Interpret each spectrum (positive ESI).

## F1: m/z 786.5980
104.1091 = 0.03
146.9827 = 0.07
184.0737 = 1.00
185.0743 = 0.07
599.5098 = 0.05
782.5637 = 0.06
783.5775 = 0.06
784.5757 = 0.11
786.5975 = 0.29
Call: Tentative composition C44H85NO8P+. A better scan would help confirm this. RT = 828 s.
Assigned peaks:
- 786.5975: precursor
- 146.9827: C4H4O4P+

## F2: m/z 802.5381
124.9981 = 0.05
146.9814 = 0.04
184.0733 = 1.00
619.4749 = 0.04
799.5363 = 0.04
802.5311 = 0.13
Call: Tentative composition C44H78NNaO8P+. Class: Glycerophospholipids. A better scan would help confirm this. RT = 845 s.
Assigned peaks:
- 802.5311: precursor
- 146.9814: C2H5NaO4P+

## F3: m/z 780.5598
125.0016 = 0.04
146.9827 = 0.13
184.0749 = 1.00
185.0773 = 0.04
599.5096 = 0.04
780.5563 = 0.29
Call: C44H79NO8P+; most likely C44H78NO8P as [M+H]+. No structure assigned. Class: Glycerophospholipids. RT = 829 s.
Assigned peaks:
- 780.5563: precursor
- 146.9827: C4H4O4P+

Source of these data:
Sample origin: Homo sapiens
Mass spectrometer: maXis
Material: lung tissue
Clinical group: cystic fibrosis
Extract: ethyl acetate:methanol:water 2:2:1
Title: Cystic Fibrosis Human lung tissue
Tags: cystic fibrosis, human tissue, lung
